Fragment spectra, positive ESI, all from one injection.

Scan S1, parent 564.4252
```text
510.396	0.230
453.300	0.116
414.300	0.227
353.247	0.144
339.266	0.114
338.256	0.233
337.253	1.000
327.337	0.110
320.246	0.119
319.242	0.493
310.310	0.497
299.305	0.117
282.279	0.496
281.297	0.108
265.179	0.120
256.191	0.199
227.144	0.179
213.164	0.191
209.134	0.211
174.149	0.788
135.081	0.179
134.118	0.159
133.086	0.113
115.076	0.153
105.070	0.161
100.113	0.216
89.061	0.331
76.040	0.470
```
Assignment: C33H58NO6+; most likely C33H57NO6 as [M+H]+. No structure assigned. (p = 0.91). RT 855 s.
Annotated peaks: m/z 76.040 C2H6NO2+; m/z 100.113 C6H14N+; m/z 105.070 C8H9+; m/z 115.076 C6H11O2+; m/z 134.118 C6H16NO2+; m/z 135.081 C9H11O+; m/z 174.149 C9H20NO2+; m/z 209.134 C16H17+; m/z 213.164 C16H21+; m/z 227.144 C16H19O+; m/z 256.191 C14H26NO3+; m/z 282.279 C18H36NO+; m/z 310.310 C20H40NO+; m/z 510.396 C33H52NO3+ (loss of 3 H2O)

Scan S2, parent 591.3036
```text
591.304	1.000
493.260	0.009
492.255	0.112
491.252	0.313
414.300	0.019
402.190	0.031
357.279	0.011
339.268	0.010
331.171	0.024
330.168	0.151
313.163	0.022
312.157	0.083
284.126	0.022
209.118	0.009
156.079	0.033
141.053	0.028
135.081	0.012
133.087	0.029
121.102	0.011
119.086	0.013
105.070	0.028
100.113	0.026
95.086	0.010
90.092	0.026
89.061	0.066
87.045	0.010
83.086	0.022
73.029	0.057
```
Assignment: C32H44N2NaO7+; most likely C32H44N2O7 as [M+Na]+. No structure assigned. (p = 0.87). RT 855 s.
Annotated peaks: m/z 73.029 C3H5O2+; m/z 83.086 C6H11+; m/z 90.092 C4H12NO+; m/z 100.113 C6H14N+; m/z 105.070 C8H9+; m/z 119.086 C9H11+; m/z 141.053 C5H10NaO3+; m/z 156.079 C9H11NNa+; m/z 284.126 C15H19NNaO3+; m/z 312.157 C17H23NNaO3+; m/z 330.168 C17H25NNaO4+; m/z 402.190 C20H29NNaO6+; m/z 491.252 C27H36N2NaO5+; m/z 591.304 C32H44N2NaO7+ precursor

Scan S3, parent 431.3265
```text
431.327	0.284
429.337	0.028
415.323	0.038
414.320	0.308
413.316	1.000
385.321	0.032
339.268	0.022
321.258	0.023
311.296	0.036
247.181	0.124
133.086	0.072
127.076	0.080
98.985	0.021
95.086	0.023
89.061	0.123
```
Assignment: Precursor loses H2O to 413.316. By mass alone: 89.061 C4H9O2+. No confident formula. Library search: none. RT 855 s.

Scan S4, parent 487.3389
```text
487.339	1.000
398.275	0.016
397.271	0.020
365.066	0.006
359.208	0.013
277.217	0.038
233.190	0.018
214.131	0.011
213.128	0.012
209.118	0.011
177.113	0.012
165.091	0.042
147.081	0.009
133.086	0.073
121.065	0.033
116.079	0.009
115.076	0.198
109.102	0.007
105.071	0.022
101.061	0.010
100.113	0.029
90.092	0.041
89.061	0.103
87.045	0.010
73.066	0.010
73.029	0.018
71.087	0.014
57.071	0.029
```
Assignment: [M+Na]+ of C28H48O5; probably CCC(O)COC(=O)CCC(C)C1CCC2C3CCC4CC(O)CCC4(C)C3CC(O)C12C or a near isomer. Another ion of the same compound would help confirm this. (p = 0.71). RT 856 s.
Annotated peaks: m/z 57.071 C4H9+; m/z 71.087 C5H11+; m/z 73.029 C3H5O2+; m/z 73.066 C4H9O+; m/z 87.045 C4H7O2+; m/z 101.061 C5H9O2+; m/z 105.071 C8H9+; m/z 115.076 C6H11O2+; m/z 121.065 C8H9O+; m/z 147.081 C10H11O+; m/z 165.091 C10H13O2+; m/z 209.118 C12H17O3+; m/z 213.128 C15H17O+; m/z 277.217 C18H29O2+; m/z 397.271 C24H38NaO3+ (loss of C4H10O2); m/z 487.339 C28H48NaO5+ precursor

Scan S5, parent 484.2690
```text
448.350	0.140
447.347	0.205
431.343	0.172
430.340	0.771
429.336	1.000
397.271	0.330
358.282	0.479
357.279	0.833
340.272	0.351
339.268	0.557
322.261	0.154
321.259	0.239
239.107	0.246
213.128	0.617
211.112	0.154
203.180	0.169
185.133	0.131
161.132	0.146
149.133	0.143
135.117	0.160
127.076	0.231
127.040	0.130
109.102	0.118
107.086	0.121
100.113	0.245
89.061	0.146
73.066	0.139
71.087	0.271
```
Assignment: Ion formula probably C28H38NO6+. RT 857 s.

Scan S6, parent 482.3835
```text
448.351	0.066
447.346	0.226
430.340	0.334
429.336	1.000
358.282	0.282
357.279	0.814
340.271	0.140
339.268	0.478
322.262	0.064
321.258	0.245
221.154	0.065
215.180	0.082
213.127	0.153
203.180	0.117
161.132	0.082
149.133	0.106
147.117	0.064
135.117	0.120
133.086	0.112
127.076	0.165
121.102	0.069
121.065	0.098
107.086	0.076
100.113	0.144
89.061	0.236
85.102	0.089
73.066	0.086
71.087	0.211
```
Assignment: [M+NH4]+ of C28H48O5; probably CCC(O)COC(=O)CCC(C)C1CCC2C3CCC4CC(O)CCC4(C)C3CC(O)C12C or a near isomer. (p = 0.83). RT 857 s.
Annotated peaks: m/z 71.087 C5H11+; m/z 73.066 C4H9O+; m/z 85.102 C6H13+; m/z 107.086 C8H11+; m/z 121.065 C8H9O+; m/z 121.102 C9H13+; m/z 127.076 C7H11O2+; m/z 135.117 C10H15+; m/z 147.117 C11H15+; m/z 149.133 C11H17+; m/z 161.132 C12H17+; m/z 203.180 C15H23+; m/z 213.127 C15H17O+; m/z 215.180 C16H23+; m/z 221.154 C14H21O2+; m/z 429.336 C28H45O3+ (loss of 2 H2O + NH3); m/z 447.346 C28H47O4+ (loss of H2O + NH3)
Structure candidates for C28H48O5 [M+NH4]+, most likely first: CCC(CO)OC(=O)CCC(C)C1CCC2C3CCC4CC(O)CCC4(C)C3CC(O)C12C (7%); CC(O)C(C)OC(=O)CCC(C)C1CCC2C3CCC4CC(O)CCC4(C)C3CC(O)C12C (6%); CCC(O)COC(=O)CCC(C)C1CCC2C3CCC4CC(O)CCC4(C)C3CC(O)C12C (6%); none of these (81%)

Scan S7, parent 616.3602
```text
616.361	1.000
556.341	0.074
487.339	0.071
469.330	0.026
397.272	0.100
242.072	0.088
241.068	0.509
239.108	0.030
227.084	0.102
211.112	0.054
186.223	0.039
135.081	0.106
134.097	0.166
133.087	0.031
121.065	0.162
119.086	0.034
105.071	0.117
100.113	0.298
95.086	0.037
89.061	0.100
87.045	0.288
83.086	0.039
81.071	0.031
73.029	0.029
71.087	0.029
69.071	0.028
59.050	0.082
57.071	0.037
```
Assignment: C33H55KNO7+; most likely C33H55NO7 as [M+K]+. No structure assigned. Another ion of the same compound would help confirm this. (p = 0.75). RT 858 s.
Annotated peaks: m/z 57.071 C4H9+; m/z 59.050 C3H7O+; m/z 71.087 C5H11+; m/z 73.029 C3H5O2+; m/z 81.071 C6H9+; m/z 83.086 C6H11+; m/z 87.045 C4H7O2+; m/z 95.086 C7H11+; m/z 100.113 C6H14N+; m/z 105.071 C8H9+; m/z 119.086 C9H11+; m/z 121.065 C8H9O+; m/z 134.097 C9H12N+; m/z 135.081 C9H11O+; m/z 186.223 C12H28N+; m/z 211.112 C15H15O+; m/z 227.084 C13H16KO+; m/z 239.108 C16H15O2+; m/z 397.272 C21H42KO4+; m/z 556.341 C31H51KNO5+ (loss of C2H4O2); m/z 616.361 C33H55KNO7+ precursor

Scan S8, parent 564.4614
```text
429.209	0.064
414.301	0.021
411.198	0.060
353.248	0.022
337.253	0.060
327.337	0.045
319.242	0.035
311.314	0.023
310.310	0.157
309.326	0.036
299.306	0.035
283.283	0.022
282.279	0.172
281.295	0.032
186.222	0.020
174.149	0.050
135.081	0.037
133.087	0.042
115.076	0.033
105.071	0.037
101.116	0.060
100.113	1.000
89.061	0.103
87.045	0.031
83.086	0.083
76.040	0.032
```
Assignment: By mass alone: 100.113 C6H14N+, 89.061 C4H9O2+, 83.086 C6H11+. No confident formula. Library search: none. RT 859 s.

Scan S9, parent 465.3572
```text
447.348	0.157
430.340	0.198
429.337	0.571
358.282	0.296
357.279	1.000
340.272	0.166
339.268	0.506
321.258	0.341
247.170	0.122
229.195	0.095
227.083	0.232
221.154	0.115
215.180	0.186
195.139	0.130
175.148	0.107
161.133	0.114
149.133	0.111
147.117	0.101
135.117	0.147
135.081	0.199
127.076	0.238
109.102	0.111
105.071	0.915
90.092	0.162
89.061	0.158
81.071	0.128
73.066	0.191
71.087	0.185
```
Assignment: Composition C28H49O5+; not identified further. (p = 1.00). RT 859 s.
Annotated peaks: m/z 71.087 C5H11+; m/z 73.066 C4H9O+; m/z 81.071 C6H9+; m/z 105.071 C8H9+; m/z 109.102 C8H13+; m/z 127.076 C7H11O2+; m/z 135.081 C9H11O+; m/z 135.117 C10H15+; m/z 147.117 C11H15+; m/z 149.133 C11H17+; m/z 161.133 C12H17+; m/z 175.148 C13H19+; m/z 195.139 C12H19O2+; m/z 215.180 C16H23+; m/z 221.154 C14H21O2+; m/z 229.195 C17H25+; m/z 247.170 C16H23O2+; m/z 429.337 C28H45O3+ (loss of 2 H2O); m/z 447.348 C28H47O4+ (loss of H2O)

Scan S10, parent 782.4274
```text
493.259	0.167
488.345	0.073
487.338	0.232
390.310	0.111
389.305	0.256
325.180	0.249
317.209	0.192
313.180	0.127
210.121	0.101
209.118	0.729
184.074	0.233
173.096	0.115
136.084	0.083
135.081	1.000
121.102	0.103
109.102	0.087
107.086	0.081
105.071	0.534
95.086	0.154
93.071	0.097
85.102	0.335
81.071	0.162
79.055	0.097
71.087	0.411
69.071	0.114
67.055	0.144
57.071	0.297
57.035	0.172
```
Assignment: By mass alone: 121.102 C9H13+, 109.102 C8H13+, 107.086 C8H11+, 105.071 C8H9+, 95.086 C7H11+, 93.071 C7H9+, 85.102 C6H13+, 81.071 C6H9+, 79.055 C6H7+, 71.087 C5H11+, 69.071 C5H9+, 67.055 C5H7+, 57.071 C4H9+, 57.035 C3H5O+. No confident formula. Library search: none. RT 860 s.

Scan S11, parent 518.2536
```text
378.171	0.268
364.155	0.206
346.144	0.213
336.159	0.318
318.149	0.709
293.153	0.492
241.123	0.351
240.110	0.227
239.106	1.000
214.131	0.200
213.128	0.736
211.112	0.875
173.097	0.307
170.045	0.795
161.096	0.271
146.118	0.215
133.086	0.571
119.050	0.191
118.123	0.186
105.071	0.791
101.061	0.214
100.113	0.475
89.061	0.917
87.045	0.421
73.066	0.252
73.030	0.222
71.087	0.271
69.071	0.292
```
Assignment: By mass alone: 118.123 C6H16NO+, 105.071 C8H9+, 101.061 C5H9O2+, 100.113 C6H14N+, 89.061 C4H9O2+, 87.045 C4H7O2+, 73.066 C4H9O+, 73.030 C3H5O2+, 71.087 C5H11+, 69.071 C5H9+. No confident formula. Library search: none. RT 861 s.

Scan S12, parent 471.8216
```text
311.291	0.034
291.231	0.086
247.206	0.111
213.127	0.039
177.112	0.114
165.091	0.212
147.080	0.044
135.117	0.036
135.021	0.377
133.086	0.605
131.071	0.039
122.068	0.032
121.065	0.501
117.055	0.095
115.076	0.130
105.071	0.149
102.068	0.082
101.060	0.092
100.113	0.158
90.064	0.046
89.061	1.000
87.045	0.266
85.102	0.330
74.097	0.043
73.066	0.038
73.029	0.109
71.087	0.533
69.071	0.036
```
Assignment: By mass alone: 117.055 C5H9O3+, 105.071 C8H9+, 101.060 C5H9O2+, 100.113 C6H14N+, 89.061 C4H9O2+, 87.045 C4H7O2+, 85.102 C6H13+, 73.029 C3H5O2+, 71.087 C5H11+. No confident formula. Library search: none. RT 861 s.

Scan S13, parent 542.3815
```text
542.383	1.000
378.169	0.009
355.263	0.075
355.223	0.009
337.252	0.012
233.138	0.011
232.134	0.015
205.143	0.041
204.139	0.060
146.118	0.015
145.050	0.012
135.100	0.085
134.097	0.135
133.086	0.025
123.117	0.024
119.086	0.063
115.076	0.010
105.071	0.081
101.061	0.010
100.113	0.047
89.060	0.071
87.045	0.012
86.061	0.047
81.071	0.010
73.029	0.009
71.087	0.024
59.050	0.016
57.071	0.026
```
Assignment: By mass alone: 134.097 C9H12N+, 123.117 C9H15+, 119.086 C9H11+, 105.071 C8H9+, 101.061 C5H9O2+, 100.113 C6H14N+, 89.060 C4H9O2+, 87.045 C4H7O2+, 86.061 C4H8NO+, 81.071 C6H9+, 73.029 C3H5O2+, 71.087 C5H11+, 59.050 C3H7O+, 57.071 C4H9+. No confident formula. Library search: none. RT 864 s.

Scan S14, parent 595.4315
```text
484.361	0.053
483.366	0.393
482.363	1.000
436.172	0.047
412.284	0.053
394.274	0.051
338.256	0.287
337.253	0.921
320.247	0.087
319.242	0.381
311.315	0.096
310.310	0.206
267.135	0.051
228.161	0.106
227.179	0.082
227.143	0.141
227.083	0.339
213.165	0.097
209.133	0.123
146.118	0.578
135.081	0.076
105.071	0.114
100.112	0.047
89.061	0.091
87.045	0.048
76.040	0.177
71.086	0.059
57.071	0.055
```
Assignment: C33H59N2O7+; most likely C33H55NO7 as [M+NH4]+. No structure assigned. (p = 0.89). RT 865 s.
Annotated peaks: m/z 57.071 C4H9+; m/z 71.086 C5H11+; m/z 76.040 C2H6NO2+; m/z 87.045 C4H7O2+; m/z 100.112 C6H14N+; m/z 105.071 C8H9+; m/z 135.081 C9H11O+; m/z 146.118 C7H16NO2+; m/z 209.133 C16H17+; m/z 213.165 C16H21+; m/z 227.083 C13H11N2O2+; m/z 227.143 C16H19O+; m/z 227.179 C17H23+; m/z 228.161 C12H22NO3+; m/z 267.135 C13H19N2O4+; m/z 310.310 C20H40NO+; m/z 319.242 C24H31+; m/z 482.363 C31H48NO3+

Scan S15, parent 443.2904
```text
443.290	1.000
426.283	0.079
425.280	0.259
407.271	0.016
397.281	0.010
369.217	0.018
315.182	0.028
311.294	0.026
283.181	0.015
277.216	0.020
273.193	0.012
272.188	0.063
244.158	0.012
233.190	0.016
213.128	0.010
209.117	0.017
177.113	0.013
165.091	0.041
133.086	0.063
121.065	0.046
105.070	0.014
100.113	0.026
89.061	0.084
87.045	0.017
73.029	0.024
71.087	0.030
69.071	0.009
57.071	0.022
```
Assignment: Ion formula probably C26H39N2O4+. (p = 0.53). RT 866 s.
Annotated peaks: m/z 57.071 C4H9+; m/z 71.087 C5H11+; m/z 73.029 C3H5O2+; m/z 87.045 C4H7O2+; m/z 100.113 C6H14N+; m/z 105.070 C8H9+; m/z 121.065 C8H9O+; m/z 165.091 C10H13O2+; m/z 209.117 C12H17O3+; m/z 233.190 C16H25O+; m/z 272.188 C14H26NO4+; m/z 277.216 C18H29O2+; m/z 283.181 C18H23N2O+; m/z 369.217 C22H29N2O3+ (loss of C4H10O); m/z 407.271 C26H35N2O2+ (loss of 2 H2O); m/z 425.280 C26H37N2O3+ (loss of H2O); m/z 443.290 C26H39N2O4+ precursor

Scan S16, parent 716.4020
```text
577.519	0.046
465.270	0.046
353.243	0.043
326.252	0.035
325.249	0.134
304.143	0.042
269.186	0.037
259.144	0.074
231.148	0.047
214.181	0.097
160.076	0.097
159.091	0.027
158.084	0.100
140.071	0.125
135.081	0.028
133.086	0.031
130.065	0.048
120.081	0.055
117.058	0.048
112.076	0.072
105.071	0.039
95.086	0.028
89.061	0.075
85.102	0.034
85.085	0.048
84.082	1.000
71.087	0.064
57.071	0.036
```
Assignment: By mass alone: 120.081 C8H10N+, 89.061 C4H9O2+, 84.082 C5H10N+, 71.087 C5H11+. No confident formula. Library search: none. RT 866 s.

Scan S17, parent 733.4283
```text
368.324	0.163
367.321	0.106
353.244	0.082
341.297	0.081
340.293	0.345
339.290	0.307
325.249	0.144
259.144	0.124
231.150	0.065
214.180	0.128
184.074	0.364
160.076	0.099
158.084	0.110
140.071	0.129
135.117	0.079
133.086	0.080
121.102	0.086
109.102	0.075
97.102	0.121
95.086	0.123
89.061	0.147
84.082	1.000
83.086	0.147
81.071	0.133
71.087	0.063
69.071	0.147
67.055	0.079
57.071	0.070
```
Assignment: By mass alone: 135.117 C10H15+, 121.102 C9H13+, 109.102 C8H13+, 97.102 C7H13+, 95.086 C7H11+, 89.061 C4H9O2+, 84.082 C5H10N+, 83.086 C6H11+, 81.071 C6H9+, 71.087 C5H11+, 69.071 C5H9+, 67.055 C5H7+, 57.071 C4H9+. No confident formula. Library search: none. RT 867 s.

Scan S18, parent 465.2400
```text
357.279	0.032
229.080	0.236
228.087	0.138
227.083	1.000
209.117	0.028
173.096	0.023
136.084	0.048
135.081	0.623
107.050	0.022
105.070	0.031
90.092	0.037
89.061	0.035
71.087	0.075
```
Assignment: [M+H]+ of C26H37ClO5; a weak lead is CCCCOCC(O)COc1ccc(C(C)(C)c2ccc(OCC(O)CCl)c(C)c2)cc1 or something close to it. (p = 0.51). RT 867 s.
Annotated peaks: m/z 71.087 C5H11+; m/z 135.081 C9H11O+; m/z 227.083 C12H16ClO2+

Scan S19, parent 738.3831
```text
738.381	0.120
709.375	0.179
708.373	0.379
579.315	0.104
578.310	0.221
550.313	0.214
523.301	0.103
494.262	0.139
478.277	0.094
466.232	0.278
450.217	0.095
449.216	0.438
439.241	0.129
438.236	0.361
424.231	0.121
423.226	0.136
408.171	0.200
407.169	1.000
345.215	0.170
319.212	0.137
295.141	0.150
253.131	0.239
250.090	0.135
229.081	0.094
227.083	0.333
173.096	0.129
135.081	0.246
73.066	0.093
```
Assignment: Precursor loses CH2O to 708.373. By mass alone: 73.066 C4H9O+. No confident formula. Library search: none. RT 867 s.

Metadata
Source: Fusarium fujikuroi
Instrument: Q Exactive
Medium: low-nitrogen ICI medium (6 mM NH4NO3)
Treatment: unconditioned medium control
Material: culture extract
Title: Fusarium
MassIVE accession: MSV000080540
